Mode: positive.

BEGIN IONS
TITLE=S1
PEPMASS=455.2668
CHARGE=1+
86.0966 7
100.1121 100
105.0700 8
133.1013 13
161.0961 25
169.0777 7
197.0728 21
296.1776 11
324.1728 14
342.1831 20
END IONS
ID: Small ions: 133.1013 C10H13+, 105.0700 C8H9+, 100.1121 C6H14N+, 86.0966 C5H12N+. No formula scored well. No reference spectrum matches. RT = 10.2 min

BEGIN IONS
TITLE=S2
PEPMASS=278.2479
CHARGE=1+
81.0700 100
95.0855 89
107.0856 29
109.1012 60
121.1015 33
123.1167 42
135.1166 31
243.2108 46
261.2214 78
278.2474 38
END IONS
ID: Probably FA 18:3 amide, C18H31NO, as [M+H]+. (p = 0.76). RT = 10.3 min.
Peak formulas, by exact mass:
- m/z 278.2474 precursor
- m/z 261.2214 C18H29O+
- m/z 243.2108 C18H27+
- m/z 135.1166 C10H15+
- m/z 123.1167 C9H15+
- m/z 121.1015 C9H13+
- m/z 109.1012 C8H13+
- m/z 107.0856 C8H11+
- m/z 95.0855 C7H11+
- m/z 81.0700 C6H9+

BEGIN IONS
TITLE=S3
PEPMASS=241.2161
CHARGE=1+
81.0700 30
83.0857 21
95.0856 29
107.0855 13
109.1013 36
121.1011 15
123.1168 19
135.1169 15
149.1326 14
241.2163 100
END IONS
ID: Likely formula C15H28O2 ([M+H]+, ion C15H29O2+). (p = 0.87). RT = 10.3 min.
Peak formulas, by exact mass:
- m/z 241.2163 precursor
- m/z 123.1168 C9H15+
- m/z 121.1011 C9H13+
- m/z 109.1013 C8H13+
- m/z 107.0855 C8H11+
- m/z 95.0856 C7H11+
- m/z 83.0857 C6H11+
- m/z 81.0700 C6H9+

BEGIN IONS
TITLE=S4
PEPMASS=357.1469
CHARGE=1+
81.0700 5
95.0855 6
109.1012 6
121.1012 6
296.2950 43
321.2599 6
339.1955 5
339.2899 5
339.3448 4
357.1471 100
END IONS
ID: Small ions: 121.1012 C9H13+, 109.1012 C8H13+, 95.0855 C7H11+, 81.0700 C6H9+. No formula scored well. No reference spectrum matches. RT = 10.3 min

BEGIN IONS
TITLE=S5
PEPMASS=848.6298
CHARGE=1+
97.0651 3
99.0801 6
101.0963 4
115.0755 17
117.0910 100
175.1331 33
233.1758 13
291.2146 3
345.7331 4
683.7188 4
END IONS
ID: [M+NH4]+ of C42H86O15, probably CC(O)COC(C)COC(C)COC(C)COC(C)COC(C)COC(C)COC(C)COC(C)COC(C)COC(C)COC(C)COC(C)COC(C)CO. Likely class: Organooxygen compounds. (p = 0.78). RT = 10.3 min.
Possible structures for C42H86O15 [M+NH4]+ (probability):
- CC(O)COC(C)COC(C)COC(C)COC(C)COC(C)COC(C)COC(C)COC(C)COC(C)COC(C)COC(C)COC(C)COC(C)CO: 0.78
- none of these: 0.22
Peak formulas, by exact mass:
- m/z 233.1758 C12H25O4+
- m/z 175.1331 C9H19O3+
- m/z 117.0910 C6H13O2+
- m/z 115.0755 C6H11O2+
- m/z 99.0801 C6H11O+

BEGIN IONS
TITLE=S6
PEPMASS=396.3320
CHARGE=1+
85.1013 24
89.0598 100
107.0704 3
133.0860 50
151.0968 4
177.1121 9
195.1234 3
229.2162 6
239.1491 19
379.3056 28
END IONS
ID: Tentatively 2-[2-[2-[2-(2-decoxyethoxy)ethoxy]ethoxy]ethoxy]ethanol, CCCCCCCCCCOCCOCCOCCOCCOCCO or a related isomer (C20H42O6, [M+NH4]+). Likely class: Organooxygen compounds. (p = 0.51). RT = 10.4 min.
Possible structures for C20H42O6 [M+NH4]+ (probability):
- 2-[2-[2-[2-(2-decoxyethoxy)ethoxy]ethoxy]ethoxy]ethanol, CCCCCCCCCCOCCOCCOCCOCCOCCO: 0.51
- CCCCC(C)CCCCOCCOCCOCCOCCOCCO: 0.06
- CCCCCCC(C)CCOCCOCCOCCOCCOCCO: 0.05
- CC(C)CCCCCCCOCCOCCOCCOCCOCCO: 0.04
- CCCCCC(C)CCCOCCOCCOCCOCCOCCO: 0.04
- none of these: 0.30
Peak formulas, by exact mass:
- m/z 379.3056 C20H43O6+
- m/z 239.1491 C10H23O6+
- m/z 177.1121 C8H17O4+
- m/z 151.0968 C6H15O4+
- m/z 133.0860 C6H13O3+
- m/z 89.0598 C4H9O2+
- m/z 85.1013 C6H13+

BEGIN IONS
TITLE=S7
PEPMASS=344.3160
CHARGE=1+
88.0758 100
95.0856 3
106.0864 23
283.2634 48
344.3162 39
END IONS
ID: Tentatively N,N-bis(2-hydroxyethyl)hexadecanamide, CCCCCCCCCCCCCCCC(=O)N(CCO)CCO or a related isomer (C20H41NO3, [M+H]+). Likely class: Fatty Acyls. (p = 0.65). RT = 10.4 min.
Possible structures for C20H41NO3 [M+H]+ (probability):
- N,N-bis(2-hydroxyethyl)hexadecanamide, CCCCCCCCCCCCCCCC(=O)N(CCO)CCO: 0.65
- 2-(2-hydroxyethylamino)ethyl hexadecanoate, CCCCCCCCCCCCCCCC(=O)OCCNCCO (in silico): 0.04
- none of these: 0.31
Peak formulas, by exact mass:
- m/z 344.3162 precursor
- m/z 283.2634 C18H35O2+
- m/z 106.0864 C4H12NO2+
- m/z 88.0758 C4H10NO+

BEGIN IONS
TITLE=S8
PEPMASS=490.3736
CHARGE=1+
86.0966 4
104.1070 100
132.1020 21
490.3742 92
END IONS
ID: Likely LDGCC 16:0, CCCCCCCCCCCCCCCC(=O)OCC(O)COC(OCC[N+](C)(C)C)C(=O)[O-] or a close isomer (C26H51NO7, [M+H]+). (p = 0.84). RT = 10.4 min.
Possible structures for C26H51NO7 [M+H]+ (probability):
- LDGCC 16:0, CCCCCCCCCCCCCCCC(=O)OCC(O)COC(OCC[N+](C)(C)C)C(=O)[O-]: 0.84
- none of these: 0.16
Peak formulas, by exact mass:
- m/z 490.3742 precursor
- m/z 132.1020 C6H14NO2+
- m/z 104.1070 C5H14NO+

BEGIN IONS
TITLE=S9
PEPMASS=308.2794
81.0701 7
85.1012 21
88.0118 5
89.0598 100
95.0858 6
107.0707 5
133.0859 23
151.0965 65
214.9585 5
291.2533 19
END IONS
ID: Tentatively 2-[2-(2-decoxyethoxy)ethoxy]ethanol, CCCCCCCCCCOCCOCCOCCO or a related isomer (C16H34O4, [M+NH4]+). Likely class: Organooxygen compounds. (p = 0.54). RT = 10.4 min.
Possible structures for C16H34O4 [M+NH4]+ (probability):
- 2-[2-(2-decoxyethoxy)ethoxy]ethanol, CCCCCCCCCCOCCOCCOCCO: 0.54
- 2-[2-[2-(8-methylnonoxy)ethoxy]ethoxy]ethanol, CC(C)CCCCCCCOCCOCCOCCO: 0.11
- none of these: 0.35
Peak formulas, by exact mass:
- m/z 291.2533 C16H35O4+
- m/z 151.0965 C6H15O4+
- m/z 107.0707 C4H11O3+
- m/z 95.0858 C7H11+
- m/z 85.1012 C6H13+
- m/z 81.0701 C6H9+

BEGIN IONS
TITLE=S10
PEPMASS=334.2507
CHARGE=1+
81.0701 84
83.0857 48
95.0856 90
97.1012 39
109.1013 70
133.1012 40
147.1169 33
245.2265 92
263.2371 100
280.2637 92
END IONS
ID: Small ions: 147.1169 C11H15+, 133.1012 C10H13+, 109.1013 C8H13+, 97.1012 C7H13+, 95.0856 C7H11+, 83.0857 C6H11+, 81.0701 C6H9+. No formula scored well. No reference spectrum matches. RT = 10.4 min

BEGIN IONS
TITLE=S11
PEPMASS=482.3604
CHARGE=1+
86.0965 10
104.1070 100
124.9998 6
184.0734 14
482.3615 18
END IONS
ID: Probably LPC O-16:0, C24H52NO6P, as [M+H]+. (p = 0.84). RT = 10.5 min.
Peak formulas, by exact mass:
- m/z 482.3615 precursor
- m/z 184.0734 C5H15NO4P+
- m/z 124.9998 C2H6O4P+
- m/z 104.1070 C5H14NO+
- m/z 86.0965 C5H12N+

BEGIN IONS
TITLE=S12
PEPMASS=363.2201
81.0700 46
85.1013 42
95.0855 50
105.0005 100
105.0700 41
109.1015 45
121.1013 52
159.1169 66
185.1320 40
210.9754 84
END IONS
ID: Composition C18H35O5S+; not identified further. Likely class: Carboxylic acids and derivatives. A better scan would help confirm this. (p = 0.97). RT = 10.5 min.
Peak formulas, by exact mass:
- m/z 185.1320 C14H17+
- m/z 159.1169 C12H15+
- m/z 121.1013 C9H13+
- m/z 109.1015 C8H13+
- m/z 105.0700 C8H9+
- m/z 105.0005 C3H5O2S+
- m/z 95.0855 C7H11+
- m/z 85.1013 C6H13+
- m/z 81.0700 C6H9+

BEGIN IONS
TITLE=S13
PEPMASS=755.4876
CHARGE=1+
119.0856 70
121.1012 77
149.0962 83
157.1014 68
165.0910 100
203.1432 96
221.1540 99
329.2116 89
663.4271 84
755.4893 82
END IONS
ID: Candidate ion formulas, none certain: C48H67O7+ (100% of fragment height). If right, neutral C48H66O7, [M+H]+. If C48H67O7+: main product ions: 663.4271 C41H59O7+, 329.2116 C21H29O3+, 221.1540 C14H21O2+, 203.1432 C14H19O+, 165.0910 C10H13O2+, 157.1014 C12H13+, 149.0962 C10H13O+, 121.1012 C9H13+, 119.0856 C9H11+. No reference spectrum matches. RT = 10.5 min

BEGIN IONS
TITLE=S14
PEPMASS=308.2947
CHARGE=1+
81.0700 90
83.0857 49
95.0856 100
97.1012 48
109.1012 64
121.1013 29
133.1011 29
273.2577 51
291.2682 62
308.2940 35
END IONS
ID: A weak lead: FA 20:2 amide, C20H37NO, [M+H]+. (p = 0.50). RT = 10.6 min.
Peak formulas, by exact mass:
- m/z 308.2940 precursor
- m/z 291.2682 C20H35O+
- m/z 273.2577 C20H33+
- m/z 133.1011 C10H13+
- m/z 121.1013 C9H13+
- m/z 109.1012 C8H13+
- m/z 97.1012 C7H13+
- m/z 95.0856 C7H11+
- m/z 83.0857 C6H11+
- m/z 81.0700 C6H9+

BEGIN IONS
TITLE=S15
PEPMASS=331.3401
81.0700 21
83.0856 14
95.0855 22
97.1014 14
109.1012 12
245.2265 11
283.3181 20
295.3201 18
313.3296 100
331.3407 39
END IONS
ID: Losses from the precursor: H2O to 313.3296, 2 H2O to 295.3201. Small ions: 109.1012 C8H13+, 97.1014 C7H13+, 95.0855 C7H11+, 83.0856 C6H11+, 81.0700 C6H9+. No formula scored well. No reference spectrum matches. RT = 10.6 min

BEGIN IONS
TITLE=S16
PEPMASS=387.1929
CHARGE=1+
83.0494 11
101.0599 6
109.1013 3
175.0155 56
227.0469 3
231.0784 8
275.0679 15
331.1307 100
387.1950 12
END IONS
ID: Best ion formula, uncertain: C21H27N2O5+. RT = 10.6 min

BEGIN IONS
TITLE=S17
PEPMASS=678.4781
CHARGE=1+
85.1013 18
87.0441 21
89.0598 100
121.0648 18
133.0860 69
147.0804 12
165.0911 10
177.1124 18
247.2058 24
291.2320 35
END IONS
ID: Tentatively CCCCCCCCCc1ccc(OCCOCCOCCOCCOCCOCCOCCOCCOCCOCCO)cc1 or a related isomer (C35H64O11, [M+NH4]+). Likely class: Phenol ethers. (p = 0.52). RT = 10.7 min.
Possible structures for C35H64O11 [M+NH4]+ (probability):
- CCCCCCCCCc1ccc(OCCOCCOCCOCCOCCOCCOCCOCCOCCOCCO)cc1: 0.18
- CCCCCCC(C)(C)c1ccc(OCCOCCOCCOCCOCCOCCOCCOCCOCCOCCO)cc1: 0.14
- CC(C)CC(C)CC(C)c1ccc(OCCOCCOCCOCCOCCOCCOCCOCCOCCOCCO)cc1: 0.06
- none of these: 0.62
Peak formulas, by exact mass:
- m/z 291.2320 C19H31O2+
- m/z 247.2058 C17H27O+
- m/z 177.1124 C8H17O4+
- m/z 165.0911 C10H13O2+
- m/z 147.0804 C10H11O+
- m/z 133.0860 C6H13O3+
- m/z 121.0648 C8H9O+
- m/z 89.0598 C4H9O2+
- m/z 87.0441 C4H7O2+
- m/z 85.1013 C6H13+

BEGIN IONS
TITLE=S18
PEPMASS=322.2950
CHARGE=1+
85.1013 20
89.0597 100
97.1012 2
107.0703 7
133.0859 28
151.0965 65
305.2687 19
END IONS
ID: Tentatively 2-[2-(2-undecoxyethoxy)ethoxy]ethanol, CCCCCCCCCCCOCCOCCOCCO or a related isomer (C17H36O4, [M+NH4]+). Likely class: Organooxygen compounds. (p = 0.69). RT = 10.7 min.
Possible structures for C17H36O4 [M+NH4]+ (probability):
- 2-[2-(2-undecoxyethoxy)ethoxy]ethanol, CCCCCCCCCCCOCCOCCOCCO: 0.69
- 2-[2-[2-(9-methyldecoxy)ethoxy]ethoxy]ethanol, CC(C)CCCCCCCCOCCOCCOCCO: 0.07
- none of these: 0.24
Peak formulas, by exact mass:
- m/z 305.2687 C17H37O4+
- m/z 151.0965 C6H15O4+
- m/z 107.0703 C4H11O3+
- m/z 85.1013 C6H13+

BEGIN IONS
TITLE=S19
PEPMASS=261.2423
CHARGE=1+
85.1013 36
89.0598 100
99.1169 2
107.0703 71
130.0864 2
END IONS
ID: Likely 2-(2-undecoxyethoxy)ethanol, CCCCCCCCCCCOCCOCCO or a close isomer (C15H32O3, [M+H]+). Likely class: Organooxygen compounds. (p = 0.72). RT = 10.7 min.
Possible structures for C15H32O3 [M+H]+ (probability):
- 2-(2-undecoxyethoxy)ethanol, CCCCCCCCCCCOCCOCCO: 0.72
- none of these: 0.28
Peak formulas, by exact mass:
- m/z 107.0703 C4H11O3+
- m/z 85.1013 C6H13+

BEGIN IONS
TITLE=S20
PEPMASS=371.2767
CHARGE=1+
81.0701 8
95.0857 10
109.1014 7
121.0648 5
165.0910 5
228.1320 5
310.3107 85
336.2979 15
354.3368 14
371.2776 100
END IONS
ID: Composition C19H40NaO5+; not identified further. Another ion of the same compound would help confirm this. RT = 10.7 min

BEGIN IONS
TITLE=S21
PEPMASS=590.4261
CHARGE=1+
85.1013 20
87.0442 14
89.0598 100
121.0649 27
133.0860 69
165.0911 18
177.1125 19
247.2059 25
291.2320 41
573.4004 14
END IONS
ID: Tentatively CCCCCCCCCc1ccc(OCCOCCOCCOCCOCCOCCOCCOCCO)cc1 or a related isomer (C31H56O9, [M+NH4]+). Likely class: Phenol ethers. (p = 0.52). RT = 10.7 min.
Possible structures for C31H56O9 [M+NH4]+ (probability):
- CCCCCCCCCc1ccc(OCCOCCOCCOCCOCCOCCOCCOCCO)cc1: 0.30
- CCCCCCC(C)(C)c1ccc(OCCOCCOCCOCCOCCOCCOCCOCCO)cc1: 0.20
- none of these: 0.50
Peak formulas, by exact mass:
- m/z 573.4004 C31H57O9+
- m/z 291.2320 C19H31O2+
- m/z 247.2059 C17H27O+
- m/z 165.0911 C10H13O2+
- m/z 121.0649 C8H9O+
- m/z 87.0442 C4H7O2+
- m/z 85.1013 C6H13+

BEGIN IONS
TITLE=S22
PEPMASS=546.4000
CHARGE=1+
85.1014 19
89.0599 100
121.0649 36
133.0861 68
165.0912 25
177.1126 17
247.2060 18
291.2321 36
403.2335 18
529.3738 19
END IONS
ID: Tentatively CCCCCCCCCc1ccc(OCCOCCOCCOCCOCCOCCOCCO)cc1 or a related isomer (C29H52O8, [M+NH4]+). Likely class: Benzene and substituted derivatives. (p = 0.52). RT = 10.7 min.
Possible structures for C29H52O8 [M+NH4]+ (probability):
- CCCCCCCCCc1ccc(OCCOCCOCCOCCOCCOCCOCCO)cc1: 0.22
- CCCCCCC(C)(C)c1ccc(OCCOCCOCCOCCOCCOCCOCCO)cc1: 0.18
- none of these: 0.60
Peak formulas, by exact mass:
- m/z 529.3738 C29H53O8+
- m/z 403.2335 C20H35O8+
- m/z 291.2321 C19H31O2+
- m/z 247.2060 C17H27O+
- m/z 165.0912 C10H13O2+
- m/z 121.0649 C8H9O+
- m/z 85.1014 C6H13+

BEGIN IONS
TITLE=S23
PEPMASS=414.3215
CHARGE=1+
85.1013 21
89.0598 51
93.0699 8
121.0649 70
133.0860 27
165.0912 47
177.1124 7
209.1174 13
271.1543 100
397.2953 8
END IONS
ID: Likely formula C23H40O5 ([M+NH4]+, ion C23H44NO5+). (p = 1.00). RT = 10.7 min.
Possible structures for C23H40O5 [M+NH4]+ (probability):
- CCCCCCC(C)(C)c1ccc(OCCOCCOCCOCCO)cc1: 0.30
- none of these: 0.70
Peak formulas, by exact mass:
- m/z 397.2953 C23H41O5+
- m/z 271.1543 C14H23O5+
- m/z 209.1174 C12H17O3+
- m/z 165.0912 C10H13O2+
- m/z 121.0649 C8H9O+
- m/z 93.0699 C7H9+
- m/z 85.1013 C6H13+

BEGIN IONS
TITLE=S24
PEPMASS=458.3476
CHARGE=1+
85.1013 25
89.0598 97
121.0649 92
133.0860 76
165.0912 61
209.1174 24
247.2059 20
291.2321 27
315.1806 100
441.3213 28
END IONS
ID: Tentatively CCCCCCCCCc1ccc(OCCOCCOCCOCCOCCO)cc1 or a related isomer (C25H44O6, [M+NH4]+). Likely class: Benzene and substituted derivatives. (p = 0.51). RT = 10.7 min.
Possible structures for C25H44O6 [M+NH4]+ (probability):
- CCCCCCC(C)(C)c1ccc(OCCOCCOCCOCCOCCO)cc1: 0.28
- CCCCCCCCCc1ccc(OCCOCCOCCOCCOCCO)cc1: 0.14
- none of these: 0.58
Peak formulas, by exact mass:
- m/z 441.3213 C25H45O6+
- m/z 315.1806 C16H27O6+
- m/z 247.2059 C17H27O+
- m/z 209.1174 C12H17O3+
- m/z 165.0912 C10H13O2+
- m/z 121.0649 C8H9O+
- m/z 85.1013 C6H13+

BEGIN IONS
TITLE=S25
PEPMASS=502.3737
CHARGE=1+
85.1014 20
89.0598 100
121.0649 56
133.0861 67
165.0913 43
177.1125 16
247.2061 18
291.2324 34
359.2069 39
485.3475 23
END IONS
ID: Tentatively CCCCCCCCCc1ccc(OCCOCCOCCOCCOCCOCCO)cc1 or a related isomer (C27H48O7, [M+NH4]+). Likely class: Benzene and substituted derivatives. (p = 0.51). RT = 10.7 min.
Possible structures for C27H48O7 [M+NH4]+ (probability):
- CCCCCCC(C)(C)c1ccc(OCCOCCOCCOCCOCCOCCO)cc1: 0.21
- CCCCCCCCCc1ccc(OCCOCCOCCOCCOCCOCCO)cc1: 0.14
- none of these: 0.65
Peak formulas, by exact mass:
- m/z 485.3475 C27H49O7+
- m/z 359.2069 C18H31O7+
- m/z 247.2061 C17H27O+
- m/z 165.0913 C10H13O2+
- m/z 121.0649 C8H9O+
- m/z 85.1014 C6H13+

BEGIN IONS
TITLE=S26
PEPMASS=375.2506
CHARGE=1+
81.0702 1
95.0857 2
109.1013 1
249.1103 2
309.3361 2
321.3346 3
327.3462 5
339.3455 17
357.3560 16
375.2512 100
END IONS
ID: Composition C21H36NaO4+; not identified further. Another ion of the same compound would help confirm this. RT = 10.8 min

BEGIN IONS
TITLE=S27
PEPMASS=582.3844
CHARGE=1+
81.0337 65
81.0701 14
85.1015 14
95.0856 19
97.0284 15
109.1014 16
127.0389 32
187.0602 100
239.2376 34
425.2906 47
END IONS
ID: Tentatively CCCCCCCCCCCCCCCC(=O)OC1C(O)C(COC(C)=O)OC(OCC(O)C(O)CO)C1O or a related isomer (C28H52O11, [M+NH4]+). Likely class: Saccharolipids. (p = 0.51). RT = 10.8 min.
Peak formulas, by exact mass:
- m/z 239.2376 C16H31O+
- m/z 187.0602 C8H11O5+
- m/z 127.0389 C6H7O3+
- m/z 109.1014 C8H13+
- m/z 97.0284 C5H5O2+
- m/z 95.0856 C7H11+
- m/z 85.1015 C6H13+
- m/z 81.0701 C6H9+
- m/z 81.0337 C5H5O+

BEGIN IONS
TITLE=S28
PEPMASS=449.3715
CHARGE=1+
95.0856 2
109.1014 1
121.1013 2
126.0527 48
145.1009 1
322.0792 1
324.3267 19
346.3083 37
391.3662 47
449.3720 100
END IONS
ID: Tentatively carboxymethyl-dimethyl-[3-(octadecanoylamino)propyl]azanium, CCCCCCCCCCCCCCCCCC(=O)NCCC[N+](C)(C)CC(=O)[O-] or a related isomer (C25H50N2O3, [M+Na]+). (p = 0.58). RT = 10.8 min.
Possible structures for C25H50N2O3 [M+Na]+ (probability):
- carboxymethyl-dimethyl-[3-(octadecanoylamino)propyl]azanium, CCCCCCCCCCCCCCCCCC(=O)NCCC[N+](C)(C)CC(=O)[O-]: 0.58
- none of these: 0.42
Peak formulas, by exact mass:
- m/z 449.3720 precursor
- m/z 391.3662 C23H48N2NaO+
- m/z 346.3083 C21H41NNaO+
- m/z 324.3267 C21H42NO+
- m/z 126.0527 C4H9NNaO2+

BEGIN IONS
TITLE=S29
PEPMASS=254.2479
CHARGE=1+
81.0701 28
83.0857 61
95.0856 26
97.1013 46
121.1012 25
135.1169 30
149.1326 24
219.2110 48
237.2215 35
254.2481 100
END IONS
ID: Likely formula C16H31NO ([M+H]+, ion C16H32NO+). Likely class: Fatty Acyls. (p = 0.74). RT = 10.8 min.
Peak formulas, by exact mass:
- m/z 254.2481 precursor
- m/z 237.2215 C16H29O+
- m/z 219.2110 C16H27+
- m/z 135.1169 C10H15+
- m/z 121.1012 C9H13+
- m/z 97.1013 C7H13+
- m/z 95.0856 C7H11+
- m/z 83.0857 C6H11+
- m/z 81.0701 C6H9+

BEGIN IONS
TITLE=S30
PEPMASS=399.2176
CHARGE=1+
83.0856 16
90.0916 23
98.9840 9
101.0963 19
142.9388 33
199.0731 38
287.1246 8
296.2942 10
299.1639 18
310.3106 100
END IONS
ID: Best ion formula, uncertain: C19H36NaO5S+. A better scan would help confirm this. RT = 10.8 min

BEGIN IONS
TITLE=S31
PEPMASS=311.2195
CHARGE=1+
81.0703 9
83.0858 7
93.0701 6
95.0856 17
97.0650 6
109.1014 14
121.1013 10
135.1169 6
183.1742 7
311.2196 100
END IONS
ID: Likely formula C16H32O4 ([M+Na]+, ion C16H32NaO4+). (p = 0.77). RT = 10.8 min.
Peak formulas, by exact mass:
- m/z 311.2196 precursor
- m/z 183.1742 C12H23O+
- m/z 135.1169 C10H15+
- m/z 121.1013 C9H13+
- m/z 109.1014 C8H13+
- m/z 97.0650 C6H9O+
- m/z 95.0856 C7H11+
- m/z 93.0701 C7H9+
- m/z 83.0858 C6H11+
- m/z 81.0703 C6H9+

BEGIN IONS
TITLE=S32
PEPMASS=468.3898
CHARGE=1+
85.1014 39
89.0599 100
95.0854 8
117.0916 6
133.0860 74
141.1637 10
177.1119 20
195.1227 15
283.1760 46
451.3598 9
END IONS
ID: Likely formula C24H50O7 ([M+NH4]+, ion C24H54NO7+). Likely class: Organooxygen compounds. (p = 0.82). RT = 10.9 min.
Possible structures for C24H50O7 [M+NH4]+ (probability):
- Hexaethylene glycol monododecyl ether, CCCCCCCCCCCCOCCOCCOCCOCCOCCOCCO: 0.38
- CCCCCCCCCCC(C)OCCOCCOCCOCCOCCOCCO (in silico): 0.05
- none of these: 0.57
Peak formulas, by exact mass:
- m/z 283.1760 C12H27O7+
- m/z 195.1227 C8H19O5+
- m/z 141.1637 C10H21+
- m/z 117.0916 C6H13O2+
- m/z 95.0854 C7H11+
- m/z 85.1014 C6H13+

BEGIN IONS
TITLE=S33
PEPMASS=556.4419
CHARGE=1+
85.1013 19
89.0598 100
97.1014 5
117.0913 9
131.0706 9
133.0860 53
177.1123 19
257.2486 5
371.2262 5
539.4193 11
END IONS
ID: Tentatively Octaethylene glycol monododecyl ether, CCCCCCCCCCCCOCCOCCOCCOCCOCCOCCOCCOCCO or a related isomer (C28H58O9, [M+NH4]+). Likely class: Organooxygen compounds. (p = 0.58). RT = 10.9 min.
Possible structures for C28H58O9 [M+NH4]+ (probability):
- Octaethylene glycol monododecyl ether, CCCCCCCCCCCCOCCOCCOCCOCCOCCOCCOCCOCCO: 0.58
- none of these: 0.42
Peak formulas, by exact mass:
- m/z 257.2486 C16H33O2+
- m/z 177.1123 C8H17O4+
- m/z 133.0860 C6H13O3+
- m/z 131.0706 C6H11O3+
- m/z 117.0913 C6H13O2+
- m/z 97.1014 C7H13+
- m/z 89.0598 C4H9O2+
- m/z 85.1013 C6H13+

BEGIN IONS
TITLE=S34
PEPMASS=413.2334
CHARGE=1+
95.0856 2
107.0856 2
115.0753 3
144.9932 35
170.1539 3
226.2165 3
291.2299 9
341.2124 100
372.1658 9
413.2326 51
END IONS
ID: Best ion formula, uncertain: C20H38NaO5S+. A better scan would help confirm this. (p = 0.72). RT = 10.9 min.
Peak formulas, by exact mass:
- m/z 413.2326 precursor
- m/z 341.2124 C17H34NaO3S+
- m/z 291.2299 C17H32NaO2+
- m/z 144.9932 C3H6NaO3S+

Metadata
Source given for the study: environmental samples
Acquired on: Q Exactive
Material: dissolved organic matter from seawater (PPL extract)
Extract: solid phase extraction (PPL), methanol
Method: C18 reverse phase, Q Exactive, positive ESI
Title: Lab ETNP 2017 and 2018
Keywords: DOM, marine metabolomes
